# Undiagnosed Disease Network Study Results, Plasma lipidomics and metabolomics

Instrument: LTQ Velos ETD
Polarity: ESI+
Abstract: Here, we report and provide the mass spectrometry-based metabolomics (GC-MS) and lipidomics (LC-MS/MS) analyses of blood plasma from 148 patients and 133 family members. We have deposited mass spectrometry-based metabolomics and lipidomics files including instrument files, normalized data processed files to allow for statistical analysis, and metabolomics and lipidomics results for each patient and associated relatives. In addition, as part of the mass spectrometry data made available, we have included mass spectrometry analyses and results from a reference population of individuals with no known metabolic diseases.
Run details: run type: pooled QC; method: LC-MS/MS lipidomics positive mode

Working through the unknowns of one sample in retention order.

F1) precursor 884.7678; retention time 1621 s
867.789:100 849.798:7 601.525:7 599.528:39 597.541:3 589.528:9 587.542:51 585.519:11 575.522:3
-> Ion formula probably C56H102NO6+. This scan alone may not settle the call.

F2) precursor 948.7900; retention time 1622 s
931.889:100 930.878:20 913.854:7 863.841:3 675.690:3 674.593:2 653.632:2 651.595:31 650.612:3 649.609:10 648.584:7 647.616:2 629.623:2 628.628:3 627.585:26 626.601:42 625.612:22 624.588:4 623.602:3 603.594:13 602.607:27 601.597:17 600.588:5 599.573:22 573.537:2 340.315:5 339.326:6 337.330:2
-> Ion formula probably C61H104NO6+. The selected precursor is its M+2 isotope peak.

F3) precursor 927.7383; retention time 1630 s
910.893:3 673.531:4 672.589:12 671.511:36 649.545:6 648.530:27 647.540:100[C44H71O3+] 646.510:22 645.516:98 626.561:5 625.543:16 624.528:27 623.520:94[C36H72NaO6+] 622.541:2 621.558:5 603.625:3 602.507:2 601.658:7 598.542:6 597.521:25 575.552:3 327.271:3
-> Likely formula C59H100O6 ([M+Na]+, ion C59H100NaO6+). Class: Glycerolipids. This scan alone may not settle the call. Confidence 0.87.

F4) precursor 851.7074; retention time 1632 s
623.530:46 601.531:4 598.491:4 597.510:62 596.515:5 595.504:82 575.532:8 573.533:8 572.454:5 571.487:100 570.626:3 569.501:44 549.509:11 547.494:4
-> Ion formula probably C55H95O6+. This scan alone may not settle the call.

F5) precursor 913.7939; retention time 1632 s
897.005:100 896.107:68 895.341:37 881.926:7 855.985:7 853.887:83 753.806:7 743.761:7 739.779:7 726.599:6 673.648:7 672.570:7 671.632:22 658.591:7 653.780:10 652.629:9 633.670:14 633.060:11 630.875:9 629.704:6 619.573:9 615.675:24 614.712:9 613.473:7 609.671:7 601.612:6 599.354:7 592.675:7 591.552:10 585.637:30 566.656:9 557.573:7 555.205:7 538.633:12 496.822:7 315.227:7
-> Ion formula probably C57H105N2O6+. This ion alone may not settle the call.

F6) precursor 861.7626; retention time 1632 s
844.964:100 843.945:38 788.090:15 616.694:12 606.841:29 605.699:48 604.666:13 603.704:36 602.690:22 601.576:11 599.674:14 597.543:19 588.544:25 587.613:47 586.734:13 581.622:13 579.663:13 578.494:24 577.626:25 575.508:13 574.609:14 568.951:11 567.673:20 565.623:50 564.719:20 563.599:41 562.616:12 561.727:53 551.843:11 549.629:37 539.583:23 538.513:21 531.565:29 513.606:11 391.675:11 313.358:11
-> Ion formula probably C53H101N2O6+. This ion alone may not settle the call.

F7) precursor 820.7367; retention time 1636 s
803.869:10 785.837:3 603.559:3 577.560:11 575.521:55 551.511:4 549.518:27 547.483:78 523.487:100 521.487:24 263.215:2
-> Composition C51H98NO6+; not identified further. This scan alone may not settle the call. Some main peaks are unassigned, so the spectrum may be mixed.

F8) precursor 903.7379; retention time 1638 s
886.824:3 885.845:6 625.553:7 624.515:5 623.540:100[C42H71O3+] 622.709:6 621.545:68[C39H73O5+] 604.562:2 603.557:3 602.549:2 601.583:9 599.547:5
-> Likely formula C57H100O6 ([M+Na]+, ion C57H100NaO6+). Class: Glycerolipids. This scan alone may not settle the call. Confidence 0.89.

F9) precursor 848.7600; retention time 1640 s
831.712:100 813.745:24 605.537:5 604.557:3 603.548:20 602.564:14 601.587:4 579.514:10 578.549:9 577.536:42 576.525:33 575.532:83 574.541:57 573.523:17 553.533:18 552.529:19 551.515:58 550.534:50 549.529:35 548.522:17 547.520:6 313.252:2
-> Composition C53H100NO6+; not identified further. The selected precursor is its M+2 isotope peak.

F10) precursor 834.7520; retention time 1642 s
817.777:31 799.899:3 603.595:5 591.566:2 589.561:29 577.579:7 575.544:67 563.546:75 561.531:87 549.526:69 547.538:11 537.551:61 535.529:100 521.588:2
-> Ion formula probably C52H100NO6+.

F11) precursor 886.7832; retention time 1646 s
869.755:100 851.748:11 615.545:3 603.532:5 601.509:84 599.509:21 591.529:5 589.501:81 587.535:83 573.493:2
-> Composition C56H104NO6+; not identified further.

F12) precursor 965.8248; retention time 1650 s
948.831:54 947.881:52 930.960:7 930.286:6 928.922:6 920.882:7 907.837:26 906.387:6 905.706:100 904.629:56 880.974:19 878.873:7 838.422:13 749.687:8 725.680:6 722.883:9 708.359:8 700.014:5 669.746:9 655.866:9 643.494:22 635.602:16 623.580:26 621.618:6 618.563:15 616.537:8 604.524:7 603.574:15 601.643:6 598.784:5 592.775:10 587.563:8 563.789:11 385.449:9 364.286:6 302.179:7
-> Ion formula probably C61H109N2O6+. This ion alone may not settle the call.

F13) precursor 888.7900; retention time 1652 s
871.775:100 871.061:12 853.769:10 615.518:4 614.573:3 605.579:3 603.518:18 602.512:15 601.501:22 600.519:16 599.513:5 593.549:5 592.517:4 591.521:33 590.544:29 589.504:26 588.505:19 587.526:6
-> Composition C56H104NO6+; not identified further. The selected precursor is its M+2 isotope peak.

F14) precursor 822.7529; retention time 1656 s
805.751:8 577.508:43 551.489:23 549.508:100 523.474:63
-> Composition C51H100NO6+; not identified further.

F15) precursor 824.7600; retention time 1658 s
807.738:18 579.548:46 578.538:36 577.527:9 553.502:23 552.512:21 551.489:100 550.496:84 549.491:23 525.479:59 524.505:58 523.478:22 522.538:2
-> Composition C51H100NO6+; not identified further. Class: Glycerolipids. The selected precursor is its M+2 isotope peak. Confidence 0.95.

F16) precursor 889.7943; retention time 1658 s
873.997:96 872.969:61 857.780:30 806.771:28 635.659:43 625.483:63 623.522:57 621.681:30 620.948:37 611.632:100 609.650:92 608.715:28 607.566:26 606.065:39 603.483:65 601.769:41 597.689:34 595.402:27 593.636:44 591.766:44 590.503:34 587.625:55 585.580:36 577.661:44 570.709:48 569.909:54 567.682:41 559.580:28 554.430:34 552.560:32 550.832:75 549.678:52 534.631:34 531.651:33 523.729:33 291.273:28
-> Ion formula probably C55H105N2O6+. This ion alone may not settle the call.
